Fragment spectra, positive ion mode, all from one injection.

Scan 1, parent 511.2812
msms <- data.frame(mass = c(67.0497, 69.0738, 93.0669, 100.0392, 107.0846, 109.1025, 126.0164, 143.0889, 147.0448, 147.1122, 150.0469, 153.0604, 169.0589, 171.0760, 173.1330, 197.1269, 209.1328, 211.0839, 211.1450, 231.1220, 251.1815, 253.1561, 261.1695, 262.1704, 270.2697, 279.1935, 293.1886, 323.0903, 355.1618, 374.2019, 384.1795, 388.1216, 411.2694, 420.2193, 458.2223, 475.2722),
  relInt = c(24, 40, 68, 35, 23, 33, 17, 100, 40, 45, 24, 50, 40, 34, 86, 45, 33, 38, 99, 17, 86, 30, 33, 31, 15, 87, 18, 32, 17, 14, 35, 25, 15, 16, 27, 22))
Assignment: Mass differences fit C3H9NO2 to 420.2193. By mass alone: 109.1025 C8H13+. No formula scored well. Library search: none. Retention time: 22.9 min.

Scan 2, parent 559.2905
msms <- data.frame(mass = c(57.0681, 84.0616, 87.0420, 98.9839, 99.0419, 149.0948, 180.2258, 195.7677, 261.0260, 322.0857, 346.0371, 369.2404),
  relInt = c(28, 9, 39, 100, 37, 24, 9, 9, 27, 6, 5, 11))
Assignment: By mass alone: 87.0420 C4H7O2+, 57.0681 C4H9+. Candidate ion formulas, none certain: C24H48O12P+ (score 0.19, explains 79%). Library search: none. Retention time: 23.6 min.

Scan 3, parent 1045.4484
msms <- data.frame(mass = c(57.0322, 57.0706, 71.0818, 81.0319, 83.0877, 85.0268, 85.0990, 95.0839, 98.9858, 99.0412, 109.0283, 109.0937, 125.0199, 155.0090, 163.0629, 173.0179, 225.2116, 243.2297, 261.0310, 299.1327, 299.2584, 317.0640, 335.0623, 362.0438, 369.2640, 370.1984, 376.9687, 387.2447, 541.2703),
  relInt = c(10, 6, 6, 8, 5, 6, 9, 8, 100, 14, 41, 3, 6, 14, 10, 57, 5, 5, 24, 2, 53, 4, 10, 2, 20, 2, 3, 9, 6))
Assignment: By mass alone: 57.0706 C4H9+, 57.0322 C3H5O+. No formula scored well. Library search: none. Retention time: 23.0 min.

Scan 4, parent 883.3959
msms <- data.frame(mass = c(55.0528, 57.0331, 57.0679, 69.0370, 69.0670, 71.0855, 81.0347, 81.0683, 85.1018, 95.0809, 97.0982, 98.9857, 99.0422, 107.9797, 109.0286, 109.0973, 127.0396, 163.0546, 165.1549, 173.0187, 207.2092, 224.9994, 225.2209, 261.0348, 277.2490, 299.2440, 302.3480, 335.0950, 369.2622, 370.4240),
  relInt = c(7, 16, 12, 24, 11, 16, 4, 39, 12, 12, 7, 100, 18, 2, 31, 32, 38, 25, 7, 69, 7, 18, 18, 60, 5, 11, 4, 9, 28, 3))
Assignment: By mass alone: 85.1018 C6H13+, 71.0855 C5H11+, 57.0679 C4H9+, 57.0331 C3H5O+, 55.0528 C4H7+. No formula scored well. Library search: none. Retention time: 23.2 min.

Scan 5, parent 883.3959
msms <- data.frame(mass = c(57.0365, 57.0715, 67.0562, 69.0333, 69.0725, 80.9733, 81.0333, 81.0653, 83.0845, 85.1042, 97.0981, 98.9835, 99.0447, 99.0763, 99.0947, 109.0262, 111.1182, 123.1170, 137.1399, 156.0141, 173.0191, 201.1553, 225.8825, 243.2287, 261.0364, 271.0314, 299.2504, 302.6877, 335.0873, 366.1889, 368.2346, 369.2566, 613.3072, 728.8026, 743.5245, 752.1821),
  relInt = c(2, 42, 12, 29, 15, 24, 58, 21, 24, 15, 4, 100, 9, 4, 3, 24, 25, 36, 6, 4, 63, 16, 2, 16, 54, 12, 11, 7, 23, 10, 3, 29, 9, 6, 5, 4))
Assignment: By mass alone: 123.1170 C9H15+, 111.1182 C8H15+, 83.0845 C6H11+, 57.0715 C4H9+. No formula scored well. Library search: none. Retention time: 23.0 min.

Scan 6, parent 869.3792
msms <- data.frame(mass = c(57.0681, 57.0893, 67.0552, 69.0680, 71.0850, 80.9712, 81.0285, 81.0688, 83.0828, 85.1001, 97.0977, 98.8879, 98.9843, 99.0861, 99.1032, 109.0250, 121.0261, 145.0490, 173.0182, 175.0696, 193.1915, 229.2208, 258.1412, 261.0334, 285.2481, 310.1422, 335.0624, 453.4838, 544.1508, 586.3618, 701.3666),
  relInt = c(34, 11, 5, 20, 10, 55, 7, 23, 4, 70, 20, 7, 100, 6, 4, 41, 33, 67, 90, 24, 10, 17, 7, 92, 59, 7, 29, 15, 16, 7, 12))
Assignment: By mass alone: 85.1001 C6H13+, 71.0850 C5H11+, 69.0680 C5H9+, 67.0552 C5H7+, 57.0681 C4H9+. No formula scored well. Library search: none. Retention time: 22.7 min.

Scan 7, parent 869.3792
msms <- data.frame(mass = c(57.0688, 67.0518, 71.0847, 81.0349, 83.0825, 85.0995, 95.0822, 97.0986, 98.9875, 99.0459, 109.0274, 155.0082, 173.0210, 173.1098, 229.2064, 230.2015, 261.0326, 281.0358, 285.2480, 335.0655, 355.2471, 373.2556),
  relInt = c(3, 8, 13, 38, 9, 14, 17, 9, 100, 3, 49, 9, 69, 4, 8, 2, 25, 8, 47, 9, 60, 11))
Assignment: By mass alone: 85.0995 C6H13+, 81.0349 C5H5O+, 71.0847 C5H11+. No formula scored well. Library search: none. Retention time: 22.3 min.

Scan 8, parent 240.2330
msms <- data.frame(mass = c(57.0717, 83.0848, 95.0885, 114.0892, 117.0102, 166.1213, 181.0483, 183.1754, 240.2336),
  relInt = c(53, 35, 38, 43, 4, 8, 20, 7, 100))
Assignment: Ion formula probably C15H30NO+. Possibly formed in the source. Retention time: 23.8 min.

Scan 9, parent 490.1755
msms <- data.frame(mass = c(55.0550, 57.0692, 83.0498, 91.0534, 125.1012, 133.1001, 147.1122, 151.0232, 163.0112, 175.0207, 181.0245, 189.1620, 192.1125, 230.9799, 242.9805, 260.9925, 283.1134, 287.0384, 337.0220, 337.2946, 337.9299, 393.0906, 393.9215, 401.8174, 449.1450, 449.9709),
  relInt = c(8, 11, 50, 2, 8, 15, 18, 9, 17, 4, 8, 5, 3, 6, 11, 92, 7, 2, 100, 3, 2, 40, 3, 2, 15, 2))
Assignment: By mass alone: 57.0692 C4H9+, 55.0550 C4H7+. No formula scored well. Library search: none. Retention time: 22.6 min.

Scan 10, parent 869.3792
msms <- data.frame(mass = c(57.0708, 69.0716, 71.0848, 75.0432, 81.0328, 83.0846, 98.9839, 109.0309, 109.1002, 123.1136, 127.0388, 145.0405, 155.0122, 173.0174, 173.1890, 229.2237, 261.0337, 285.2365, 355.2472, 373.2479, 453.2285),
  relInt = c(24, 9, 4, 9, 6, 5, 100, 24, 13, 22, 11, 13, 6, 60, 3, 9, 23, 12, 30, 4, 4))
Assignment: By mass alone: 83.0846 C6H11+, 75.0432 C3H7O2+, 69.0716 C5H9+, 57.0708 C4H9+. No formula scored well. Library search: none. Retention time: 22.5 min.

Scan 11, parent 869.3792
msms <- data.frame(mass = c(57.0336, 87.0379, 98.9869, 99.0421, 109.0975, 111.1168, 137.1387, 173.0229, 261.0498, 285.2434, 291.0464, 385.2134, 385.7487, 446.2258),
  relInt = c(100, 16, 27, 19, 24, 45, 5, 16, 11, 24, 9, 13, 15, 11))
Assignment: By mass alone: 111.1168 C8H15+, 57.0336 C3H5O+. No formula scored well. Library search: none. Retention time: 23.0 min.

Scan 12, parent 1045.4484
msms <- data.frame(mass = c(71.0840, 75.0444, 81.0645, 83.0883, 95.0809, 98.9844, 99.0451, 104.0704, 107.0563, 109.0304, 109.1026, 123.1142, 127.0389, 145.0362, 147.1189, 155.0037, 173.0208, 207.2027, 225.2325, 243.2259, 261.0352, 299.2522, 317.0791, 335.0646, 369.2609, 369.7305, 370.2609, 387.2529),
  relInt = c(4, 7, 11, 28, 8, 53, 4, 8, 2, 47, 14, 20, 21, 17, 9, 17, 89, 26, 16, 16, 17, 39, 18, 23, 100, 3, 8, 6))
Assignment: By mass alone: 109.1026 C8H13+, 104.0704 C4H10NO2+, 75.0444 C3H7O2+. No formula scored well. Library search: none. Retention time: 22.9 min.

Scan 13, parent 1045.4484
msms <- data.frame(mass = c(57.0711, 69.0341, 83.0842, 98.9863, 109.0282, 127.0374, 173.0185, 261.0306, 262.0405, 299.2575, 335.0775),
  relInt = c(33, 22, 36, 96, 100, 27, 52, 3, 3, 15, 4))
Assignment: By mass alone: 83.0842 C6H11+, 57.0711 C4H9+. No formula scored well. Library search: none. Retention time: 23.4 min.

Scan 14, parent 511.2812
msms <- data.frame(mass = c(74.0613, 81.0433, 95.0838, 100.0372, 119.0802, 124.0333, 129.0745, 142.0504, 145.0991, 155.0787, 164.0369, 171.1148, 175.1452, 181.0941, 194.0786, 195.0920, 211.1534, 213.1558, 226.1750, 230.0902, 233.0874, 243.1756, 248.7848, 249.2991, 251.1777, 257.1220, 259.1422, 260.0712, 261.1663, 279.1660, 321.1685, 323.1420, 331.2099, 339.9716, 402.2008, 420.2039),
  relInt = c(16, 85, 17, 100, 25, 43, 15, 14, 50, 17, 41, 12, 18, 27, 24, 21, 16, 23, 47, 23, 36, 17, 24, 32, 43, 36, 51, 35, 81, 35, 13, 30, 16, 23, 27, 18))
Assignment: By mass alone: 74.0613 C3H8NO+. No formula scored well. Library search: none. Retention time: 23.5 min.

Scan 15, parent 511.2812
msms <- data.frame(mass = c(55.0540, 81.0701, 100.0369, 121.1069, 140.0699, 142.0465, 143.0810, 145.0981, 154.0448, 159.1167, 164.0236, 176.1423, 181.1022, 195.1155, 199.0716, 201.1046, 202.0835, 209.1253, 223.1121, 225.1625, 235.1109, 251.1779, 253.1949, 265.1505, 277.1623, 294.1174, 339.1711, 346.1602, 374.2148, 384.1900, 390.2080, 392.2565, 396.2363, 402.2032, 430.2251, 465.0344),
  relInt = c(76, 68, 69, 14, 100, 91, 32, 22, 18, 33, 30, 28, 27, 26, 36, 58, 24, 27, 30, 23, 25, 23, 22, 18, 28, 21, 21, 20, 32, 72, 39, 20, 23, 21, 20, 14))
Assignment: By mass alone: 55.0540 C4H7+. No formula scored well. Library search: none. Retention time: 22.5 min.

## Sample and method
Organism or sample type: Streptomyces sp.
Instrument: 6530A Q-TOF LC/MS
Sample metadata: strain: KL111A; latitude and longitude as deposited: 18.06 N, 89.48 W
Study: Mexican Actinobacterial Isolates
Keywords: Streptomyces, Nocardia, Natural products
